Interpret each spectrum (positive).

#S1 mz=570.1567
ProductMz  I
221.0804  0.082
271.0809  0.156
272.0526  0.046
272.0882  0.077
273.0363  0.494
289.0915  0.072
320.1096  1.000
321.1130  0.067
Formula candidates: C26H29NNaO12+, score 0.75; C32H28NO7S+, score 0.12. Top candidate: [M+Na]+ of C26H29NO12. Assuming C26H29NNaO12+: fragments: 320.1096 C14H19NNaO6+, 289.0915 C12H17O8+, 273.0363 C12H10NaO6+, 272.0882 C13H15NNaO4+, 272.0526 C12H11NNaO5+, 271.0809 C12H15O7+, 221.0804 C12H13O4+. Retention 186 s.

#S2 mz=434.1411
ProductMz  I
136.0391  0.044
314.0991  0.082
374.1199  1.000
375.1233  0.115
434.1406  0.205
Best ion formula, uncertain: C19H25NNaO9+. This ion alone may not settle the call. (p = 0.67). Retention 186 s.
Peaks: 434.1406 C19H25NNaO9+ precursor | 374.1199 C17H21NNaO7+ (loss of C2H4O2) | 314.0991 C15H17NNaO5+ | 136.0391 C7H6NO2+

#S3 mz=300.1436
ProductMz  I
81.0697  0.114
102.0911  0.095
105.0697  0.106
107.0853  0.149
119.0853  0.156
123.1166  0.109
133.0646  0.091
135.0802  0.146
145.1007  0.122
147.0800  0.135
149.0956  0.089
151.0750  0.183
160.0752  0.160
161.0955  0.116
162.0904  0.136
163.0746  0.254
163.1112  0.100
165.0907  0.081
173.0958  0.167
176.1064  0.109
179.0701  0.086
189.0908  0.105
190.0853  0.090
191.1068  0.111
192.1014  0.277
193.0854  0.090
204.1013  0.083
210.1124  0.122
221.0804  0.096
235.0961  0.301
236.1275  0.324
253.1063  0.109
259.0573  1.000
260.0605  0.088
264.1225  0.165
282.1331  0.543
Best ion formula, uncertain: C14H22NO6+. (p = 0.85). Retention 188 s.
Peaks: 282.1331 C14H20NO5+ (loss of H2O) | 264.1225 C14H18NO4+ (loss of 2 H2O) | 253.1063 C13H17O5+ (loss of CH5NO) | 236.1275 C13H18NO3+ (loss of CH2O2 + H2O) | 235.0961 C13H15O4+ (loss of CH7NO2) | 221.0804 C12H13O4+ (loss of C2H9NO2) | 210.1124 C11H16NO3+ (loss of C3H6O3) | 204.1013 C12H14NO2+ (loss of C2H8O4) | 193.0854 C11H13O3+ | 192.1014 C11H14NO2+ | 191.1068 C12H15O2+ | 190.0853 C11H12NO2+ | 189.0908 C12H13O2+ | 179.0701 C10H11O3+ | 176.1064 C11H14NO+ | 173.0958 C12H13O+ | 165.0907 C10H13O2+ | 163.1112 C11H15O+ | 163.0746 C10H11O2+ | 162.0904 C10H12NO+ | 161.0955 C11H13O+ | 160.0752 C10H10NO+ | 151.0750 C9H11O2+ | 149.0956 C10H13O+ | 147.0800 C10H11O+ | 145.1007 C11H13+ | 135.0802 C9H11O+ | 133.0646 C9H9O+ | 123.1166 C9H15+ | 119.0853 C9H11+ | 107.0853 C8H11+ | 105.0697 C8H9+ | 102.0911 C5H12NO+ | 81.0697 C6H9+

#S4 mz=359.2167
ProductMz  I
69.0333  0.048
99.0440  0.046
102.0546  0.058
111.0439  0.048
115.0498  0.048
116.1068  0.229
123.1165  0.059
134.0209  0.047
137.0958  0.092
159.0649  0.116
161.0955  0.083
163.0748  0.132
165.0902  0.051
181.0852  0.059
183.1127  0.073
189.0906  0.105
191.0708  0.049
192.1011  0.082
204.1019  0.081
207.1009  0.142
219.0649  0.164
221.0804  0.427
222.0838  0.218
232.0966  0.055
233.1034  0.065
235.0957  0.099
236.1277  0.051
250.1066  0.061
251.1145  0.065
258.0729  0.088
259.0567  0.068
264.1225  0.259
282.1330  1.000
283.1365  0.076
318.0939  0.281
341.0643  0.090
Best ion formula, uncertain: C17H31N2O6+. (p = 0.58). Retention 190 s.
Peaks: 282.1330 C14H20NO5+ (loss of C3H11NO) | 264.1225 C14H18NO4+ (loss of C3H13NO2) | 192.1011 C11H14NO2+ | 191.0708 C11H11O3+ | 189.0906 C12H13O2+ | 183.1127 C9H15N2O2+ | 181.0852 C10H13O3+ | 165.0902 C10H13O2+ | 163.0748 C10H11O2+ | 161.0955 C11H13O+ | 159.0649 C7H11O4+ | 137.0958 C9H13O+ | 123.1165 C9H15+ | 116.1068 C6H14NO+ | 115.0498 C4H7N2O2+ | 111.0439 C6H7O2+ | 102.0546 C4H8NO2+ | 99.0440 C5H7O2+ | 69.0333 C4H5O+

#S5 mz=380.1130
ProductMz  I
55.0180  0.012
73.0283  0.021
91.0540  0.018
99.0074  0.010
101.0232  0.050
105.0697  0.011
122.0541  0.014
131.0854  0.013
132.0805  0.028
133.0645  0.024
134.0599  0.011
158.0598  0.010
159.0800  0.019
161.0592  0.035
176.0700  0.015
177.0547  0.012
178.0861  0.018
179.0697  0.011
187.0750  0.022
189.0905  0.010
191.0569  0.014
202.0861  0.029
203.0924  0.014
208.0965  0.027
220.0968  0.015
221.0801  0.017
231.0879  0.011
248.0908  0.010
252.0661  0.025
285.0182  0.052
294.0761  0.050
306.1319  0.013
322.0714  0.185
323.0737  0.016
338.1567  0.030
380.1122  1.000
Fragments with one fitting formula: 132.0805 C9H10N+, 131.0854 C10H11+, 105.0697 C8H9+, 101.0232 C4H5O3+, 99.0074 C4H3O3+, 91.0540 C7H7+, 73.0283 C3H5O2+, 55.0180 C3H3O+. Formula candidates: C21H18NO6+, score 0.09; C16H23NNaO6S+, score 0.09. Retention 191 s.

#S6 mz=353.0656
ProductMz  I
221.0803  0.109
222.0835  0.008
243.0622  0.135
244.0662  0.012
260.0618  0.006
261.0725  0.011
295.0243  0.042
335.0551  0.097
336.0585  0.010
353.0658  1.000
Best ion formula, uncertain: C14H18NaO7S+. This ion alone may not settle the call. (p = 0.55). Retention 191 s.
Peaks: 353.0658 C14H18NaO7S+ precursor | 335.0551 C14H16NaO6S+ (loss of H2O) | 295.0243 C11H12NaO6S+ (loss of C3H6O) | 261.0725 C12H14NaO5+ (loss of C2H4O2S) | 243.0622 C12H12NaO4+ | 221.0803 C12H13O4+

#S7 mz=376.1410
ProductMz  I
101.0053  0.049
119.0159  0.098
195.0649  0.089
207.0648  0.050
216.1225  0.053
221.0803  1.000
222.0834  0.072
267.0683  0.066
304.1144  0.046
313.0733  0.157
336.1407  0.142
Formula candidates: C16H26NO7S+, score 0.36. Retention 191 s.

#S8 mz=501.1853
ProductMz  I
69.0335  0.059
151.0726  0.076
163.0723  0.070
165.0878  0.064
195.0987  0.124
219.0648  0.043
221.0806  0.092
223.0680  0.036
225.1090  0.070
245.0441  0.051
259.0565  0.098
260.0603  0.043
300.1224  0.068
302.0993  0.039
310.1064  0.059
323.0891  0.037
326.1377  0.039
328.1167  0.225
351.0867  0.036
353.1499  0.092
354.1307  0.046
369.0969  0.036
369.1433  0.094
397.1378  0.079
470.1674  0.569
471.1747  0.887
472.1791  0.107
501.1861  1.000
Neutral losses: CH2O to 471.1747, C5H8O4 to 369.1433. Fragments with one fitting formula: 69.0335 C4H5O+. Retention 192 s.

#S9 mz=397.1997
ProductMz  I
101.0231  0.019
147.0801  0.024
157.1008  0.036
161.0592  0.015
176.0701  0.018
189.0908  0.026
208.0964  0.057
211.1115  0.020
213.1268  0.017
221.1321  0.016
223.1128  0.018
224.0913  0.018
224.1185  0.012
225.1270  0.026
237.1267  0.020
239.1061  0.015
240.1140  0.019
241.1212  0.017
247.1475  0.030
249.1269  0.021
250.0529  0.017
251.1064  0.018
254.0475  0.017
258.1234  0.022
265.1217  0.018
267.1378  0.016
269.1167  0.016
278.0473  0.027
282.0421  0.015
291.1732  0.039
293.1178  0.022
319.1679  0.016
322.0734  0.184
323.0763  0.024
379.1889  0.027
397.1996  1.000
C24H29O5+; most likely C24H28O5 as [M+H]+. No structure assigned. Retention 193 s.

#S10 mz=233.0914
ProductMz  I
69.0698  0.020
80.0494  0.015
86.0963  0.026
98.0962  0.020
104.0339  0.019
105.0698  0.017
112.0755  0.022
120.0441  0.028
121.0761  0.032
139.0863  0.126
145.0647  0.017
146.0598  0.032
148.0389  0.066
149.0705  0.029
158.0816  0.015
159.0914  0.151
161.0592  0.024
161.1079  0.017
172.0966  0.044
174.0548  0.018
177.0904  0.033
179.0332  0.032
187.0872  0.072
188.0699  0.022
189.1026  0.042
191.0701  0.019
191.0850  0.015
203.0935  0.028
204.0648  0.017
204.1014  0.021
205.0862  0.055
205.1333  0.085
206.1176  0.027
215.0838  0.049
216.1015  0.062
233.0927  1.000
C12H13N2O3+; most likely C12H12N2O3 as [M+H]+. No structure assigned. Retention 193 s.

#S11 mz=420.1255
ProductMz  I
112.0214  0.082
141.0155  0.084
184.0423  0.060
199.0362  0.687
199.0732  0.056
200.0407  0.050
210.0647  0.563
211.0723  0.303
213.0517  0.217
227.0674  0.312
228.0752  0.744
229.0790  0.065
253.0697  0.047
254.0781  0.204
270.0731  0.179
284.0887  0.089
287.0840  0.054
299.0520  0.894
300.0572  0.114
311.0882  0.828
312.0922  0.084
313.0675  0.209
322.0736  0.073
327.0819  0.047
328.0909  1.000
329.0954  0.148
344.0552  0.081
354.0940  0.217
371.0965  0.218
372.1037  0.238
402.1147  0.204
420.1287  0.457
Neutral losses: H2O to 402.1147. Formula candidates: C18H23NNaO9+, score 0.55; C13H27NO12P+, score 0.35. Top candidate: [M+Na]+ of C18H23NO9. Assuming C18H23NNaO9+: assigned ions: 402.1147 C18H21NNaO8+, 372.1037 C17H19NNaO7+, 313.0675 C15H14NaO6+, 311.0882 C16H16NaO5+, 299.0520 C14H12NaO6+, 284.0887 C14H15NNaO4+, 270.0731 C13H13NNaO4+, 254.0781 C13H13NNaO3+, 253.0697 C12H13O6+, 227.0674 C12H12NaO3+, 213.0517 C11H10NaO3+, 211.0723 C12H12NaO2+, 199.0732 C11H12NaO2+, 199.0362 C10H8NaO3+, 141.0155 C4H6NaO4+. Retention 194 s.

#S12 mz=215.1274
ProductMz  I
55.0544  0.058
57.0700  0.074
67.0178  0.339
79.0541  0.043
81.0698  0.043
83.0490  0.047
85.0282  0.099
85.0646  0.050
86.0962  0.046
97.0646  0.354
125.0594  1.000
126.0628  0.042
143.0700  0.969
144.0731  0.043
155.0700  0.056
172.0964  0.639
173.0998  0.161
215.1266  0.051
C11H19O4+; most likely C11H18O4 as [M+H]+. No structure assigned. (p = 0.88). Retention 195 s.
Peaks: 215.1266 C11H19O4+ precursor | 155.0700 C8H11O3+ (loss of C3H8O) | 143.0700 C7H11O3+ (loss of C4H8O) | 125.0594 C7H9O2+ (loss of C4H10O2) | 97.0646 C6H9O+ | 85.0646 C5H9O+ | 85.0282 C4H5O2+ | 83.0490 C5H7O+ | 81.0698 C6H9+ | 79.0541 C6H7+ | 67.0178 C4H3O+ | 57.0700 C4H9+ | 55.0544 C4H7+

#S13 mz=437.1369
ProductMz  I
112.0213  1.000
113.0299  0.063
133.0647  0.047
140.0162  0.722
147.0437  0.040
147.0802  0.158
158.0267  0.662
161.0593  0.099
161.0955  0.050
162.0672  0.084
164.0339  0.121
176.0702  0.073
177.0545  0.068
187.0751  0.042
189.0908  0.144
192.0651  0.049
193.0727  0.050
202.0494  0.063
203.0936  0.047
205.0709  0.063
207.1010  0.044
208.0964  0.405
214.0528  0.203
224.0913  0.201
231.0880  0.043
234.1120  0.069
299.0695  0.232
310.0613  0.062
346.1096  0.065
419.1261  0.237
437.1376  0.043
Neutral losses: H2O to 419.1261. Formula candidates: C20H25N2O7S+, score 0.84. Top candidate: [M+H]+ of C20H24N2O7S. Assuming C20H25N2O7S+: assigned ions: 419.1261 C20H23N2O6S+, 346.1096 C18H20NO4S+, 299.0695 C12H15N2O5S+, 234.1120 C13H16NO3+, 224.0913 C11H14NO4+, 214.0528 C9H12NO3S+, 208.0964 C11H14NO3+, 207.1010 C12H15O3+, 205.0709 C8H13O6+, 202.0494 C11H8NO3+, 192.0651 C10H10NO3+, 189.0908 C12H13O2+, 187.0751 C12H11O2+, 177.0545 C10H9O3+, 176.0702 C10H10NO2+, 164.0339 C8H6NO3+, 161.0955 C11H13O+, 161.0593 C10H9O2+, 158.0267 C6H8NO2S+, 147.0802 C10H11O+, 147.0437 C9H7O2+, 140.0162 C6H6NOS+, 133.0647 C9H9O+, 112.0213 C5H6NS+. Retention 195 s.

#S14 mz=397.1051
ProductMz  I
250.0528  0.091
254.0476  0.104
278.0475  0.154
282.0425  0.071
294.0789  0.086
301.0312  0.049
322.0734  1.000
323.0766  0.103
Neutral losses: C2H5NO2 to 322.0734. Formula candidates: C19H18N4O4P+, score 0.18. Retention 196 s.

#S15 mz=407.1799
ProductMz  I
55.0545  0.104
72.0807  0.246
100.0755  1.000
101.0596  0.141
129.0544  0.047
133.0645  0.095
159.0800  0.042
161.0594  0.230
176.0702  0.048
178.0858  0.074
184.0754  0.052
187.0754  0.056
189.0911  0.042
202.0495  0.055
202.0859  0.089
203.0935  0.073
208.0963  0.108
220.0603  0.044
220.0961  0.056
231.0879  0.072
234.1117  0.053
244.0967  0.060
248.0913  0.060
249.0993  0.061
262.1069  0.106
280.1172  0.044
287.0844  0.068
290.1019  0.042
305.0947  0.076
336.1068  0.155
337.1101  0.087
Formula candidates: C20H27N2O7+, score 0.57. Top candidate: [M+H]+ of C20H26N2O7. Assuming C20H27N2O7+: fragment formulas: 336.1068 C16H18NO7+, 290.1019 C15H16NO5+, 280.1172 C14H18NO5+, 262.1069 C14H16NO4+, 248.0913 C13H14NO4+, 244.0967 C14H14NO3+, 234.1117 C13H16NO3+, 220.0961 C12H14NO3+, 220.0603 C11H10NO4+, 208.0963 C11H14NO3+, 202.0859 C12H12NO2+, 202.0495 C11H8NO3+, 189.0911 C12H13O2+, 187.0754 C12H11O2+, 184.0754 C12H10NO+, 178.0858 C10H12NO2+, 176.0702 C10H10NO2+, 161.0594 C10H9O2+, 159.0800 C11H11O+, 133.0645 C9H9O+, 129.0544 C6H9O3+, 101.0596 C5H9O2+, 100.0755 C5H10NO+, 72.0807 C4H10N+, 55.0545 C4H7+. Retention 197 s.

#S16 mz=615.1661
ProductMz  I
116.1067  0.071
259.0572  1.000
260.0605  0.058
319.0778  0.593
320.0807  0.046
Best ion formula, uncertain: C28H32NaO14+. (p = 0.82). Retention 198 s.
Peaks: 319.0778 C14H16NaO7+ | 259.0572 C12H12NaO5+

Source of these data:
Species: Alternaria
MS platform: Q Exactive
Preparation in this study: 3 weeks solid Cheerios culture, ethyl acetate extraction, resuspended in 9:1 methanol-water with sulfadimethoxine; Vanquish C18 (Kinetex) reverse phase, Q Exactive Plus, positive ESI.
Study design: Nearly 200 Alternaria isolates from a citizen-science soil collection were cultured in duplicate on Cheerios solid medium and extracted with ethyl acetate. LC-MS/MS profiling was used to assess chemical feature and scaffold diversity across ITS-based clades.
Time: 3 weeks
Method: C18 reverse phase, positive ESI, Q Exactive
Extract: ethyl acetate
Material: fungal culture extract
Project: Chemical and Genetic Fungal Diversity
Keywords: LCMS, ALTERNARIA
Repository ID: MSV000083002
